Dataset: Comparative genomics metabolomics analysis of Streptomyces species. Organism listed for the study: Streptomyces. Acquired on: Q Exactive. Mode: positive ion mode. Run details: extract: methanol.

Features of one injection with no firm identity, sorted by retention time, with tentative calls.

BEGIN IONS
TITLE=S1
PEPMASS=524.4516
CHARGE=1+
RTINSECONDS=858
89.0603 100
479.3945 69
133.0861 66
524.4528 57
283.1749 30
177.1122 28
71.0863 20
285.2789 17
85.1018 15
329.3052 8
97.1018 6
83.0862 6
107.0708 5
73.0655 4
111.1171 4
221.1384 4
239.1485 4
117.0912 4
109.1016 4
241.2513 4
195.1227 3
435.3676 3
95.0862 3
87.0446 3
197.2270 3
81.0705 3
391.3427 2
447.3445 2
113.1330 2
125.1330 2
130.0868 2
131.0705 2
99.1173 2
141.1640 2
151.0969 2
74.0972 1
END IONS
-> Fragments: 479.3945 C26H55O7+, 285.2789 C18H37O2+, 71.0863 C5H11+. Likely formula C28H58O7 ([M+NH4]+, ion C28H62NO7+).
Chance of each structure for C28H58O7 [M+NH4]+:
  0.50 CCCCCCCCCCCCCCCCOCCOCCOCCOCCOCCOCCO
  0.50 not listed

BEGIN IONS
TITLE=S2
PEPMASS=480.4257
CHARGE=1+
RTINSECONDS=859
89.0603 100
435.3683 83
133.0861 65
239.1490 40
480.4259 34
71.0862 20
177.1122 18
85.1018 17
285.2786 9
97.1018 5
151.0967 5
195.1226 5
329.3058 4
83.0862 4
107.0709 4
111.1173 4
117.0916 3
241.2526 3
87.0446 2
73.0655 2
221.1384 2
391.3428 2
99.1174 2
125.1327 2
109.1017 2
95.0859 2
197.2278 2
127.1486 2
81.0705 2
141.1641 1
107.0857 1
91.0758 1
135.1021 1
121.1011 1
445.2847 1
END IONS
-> Fragment formulas: 435.3683 C24H51O6+, 239.1490 C10H23O6+, 151.0967 C6H15O4+, 97.1018 C7H13+, 85.1018 C6H13+, 71.0862 C5H11+. [M+NH4]+ of C26H54O6; a weak lead is 2-[2-[2-[2-(2-hexadecoxyethoxy)ethoxy]ethoxy]ethoxy]ethanol, CCCCCCCCCCCCCCCCOCCOCCOCCOCCOCCO or something close to it.
Chance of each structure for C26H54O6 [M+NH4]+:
  0.56 2-[2-[2-[2-(2-hexadecoxyethoxy)ethoxy]ethoxy]ethoxy]ethanol, CCCCCCCCCCCCCCCCOCCOCCOCCOCCOCCO
  0.44 not listed

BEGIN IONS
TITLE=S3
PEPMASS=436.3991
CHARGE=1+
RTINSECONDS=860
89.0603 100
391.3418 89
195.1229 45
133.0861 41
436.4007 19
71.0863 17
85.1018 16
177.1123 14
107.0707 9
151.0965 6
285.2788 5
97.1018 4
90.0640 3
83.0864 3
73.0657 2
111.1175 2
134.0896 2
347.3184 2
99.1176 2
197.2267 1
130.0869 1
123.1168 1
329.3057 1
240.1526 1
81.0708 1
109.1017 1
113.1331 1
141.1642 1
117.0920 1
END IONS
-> [M+NH4]+ of C24H50O5; a weak lead is 2-[2-[2-(2-hexadecoxyethoxy)ethoxy]ethoxy]ethanol, CCCCCCCCCCCCCCCCOCCOCCOCCOCCO or something close to it.
Chance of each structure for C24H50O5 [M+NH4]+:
  0.59 2-[2-[2-(2-hexadecoxyethoxy)ethoxy]ethoxy]ethanol, CCCCCCCCCCCCCCCCOCCOCCOCCOCCO
  0.41 not listed

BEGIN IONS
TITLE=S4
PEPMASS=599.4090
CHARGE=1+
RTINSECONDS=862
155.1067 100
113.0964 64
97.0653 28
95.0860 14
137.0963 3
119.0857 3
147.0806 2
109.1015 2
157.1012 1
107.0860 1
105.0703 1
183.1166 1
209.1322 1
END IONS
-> Best ion formula, uncertain: C40H55O4+.

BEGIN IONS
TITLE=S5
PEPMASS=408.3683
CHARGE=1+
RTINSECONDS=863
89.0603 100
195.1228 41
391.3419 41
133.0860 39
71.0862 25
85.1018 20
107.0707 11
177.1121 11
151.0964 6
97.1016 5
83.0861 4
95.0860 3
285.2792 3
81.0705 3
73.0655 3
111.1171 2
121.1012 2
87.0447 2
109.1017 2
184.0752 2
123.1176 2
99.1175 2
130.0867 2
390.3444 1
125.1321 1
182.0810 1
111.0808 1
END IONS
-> [M+NH4]+ of C22H46O5; a weak lead is 2-[2-[2-(2-tetradecoxyethoxy)ethoxy]ethoxy]ethanol, CCCCCCCCCCCCCCOCCOCCOCCOCCO or something close to it.
Chance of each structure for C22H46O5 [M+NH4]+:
  0.68 2-[2-[2-(2-tetradecoxyethoxy)ethoxy]ethoxy]ethanol, CCCCCCCCCCCCCCOCCOCCOCCOCCO
  0.32 not listed

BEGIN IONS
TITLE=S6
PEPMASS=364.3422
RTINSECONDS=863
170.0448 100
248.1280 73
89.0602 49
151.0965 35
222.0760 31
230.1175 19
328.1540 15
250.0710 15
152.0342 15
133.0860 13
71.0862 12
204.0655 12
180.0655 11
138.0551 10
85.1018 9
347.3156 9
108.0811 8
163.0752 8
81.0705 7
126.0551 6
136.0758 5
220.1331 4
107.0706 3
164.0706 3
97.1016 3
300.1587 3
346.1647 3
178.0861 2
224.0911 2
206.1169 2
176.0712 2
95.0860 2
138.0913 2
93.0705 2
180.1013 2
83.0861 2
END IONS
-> Assigned ions: 347.3156 C20H43O4+, 151.0965 C6H15O4+, 85.1018 C6H13+, 71.0862 C5H11+. The ion is C20H46NO4+.

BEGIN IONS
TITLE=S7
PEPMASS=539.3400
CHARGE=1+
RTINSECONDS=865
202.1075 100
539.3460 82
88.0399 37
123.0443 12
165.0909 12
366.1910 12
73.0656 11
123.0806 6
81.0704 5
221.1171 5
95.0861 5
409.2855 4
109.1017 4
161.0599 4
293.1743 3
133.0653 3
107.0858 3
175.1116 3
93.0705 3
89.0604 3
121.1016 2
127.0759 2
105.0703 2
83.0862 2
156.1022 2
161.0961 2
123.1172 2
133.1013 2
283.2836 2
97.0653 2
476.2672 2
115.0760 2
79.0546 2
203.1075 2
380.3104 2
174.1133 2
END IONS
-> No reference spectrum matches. No formula scored well. Small ions: 123.0806 C8H11O+, 123.0443 C7H7O2+, 88.0399 C3H6NO2+.

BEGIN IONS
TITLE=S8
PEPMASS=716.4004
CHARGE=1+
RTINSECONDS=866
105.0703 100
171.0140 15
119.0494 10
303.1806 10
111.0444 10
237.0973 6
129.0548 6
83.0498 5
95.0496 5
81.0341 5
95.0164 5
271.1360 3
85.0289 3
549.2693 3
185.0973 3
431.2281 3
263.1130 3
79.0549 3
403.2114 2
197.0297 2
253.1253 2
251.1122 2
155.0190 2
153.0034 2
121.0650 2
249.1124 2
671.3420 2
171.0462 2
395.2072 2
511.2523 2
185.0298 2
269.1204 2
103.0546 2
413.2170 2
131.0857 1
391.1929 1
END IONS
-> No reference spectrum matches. Ranked ion formulas (unconfirmed): C39H58NO11+, score 0.66. Under C39H58NO11+: fragments: 171.0140 C3H7O8+, 105.0703 C8H9+.
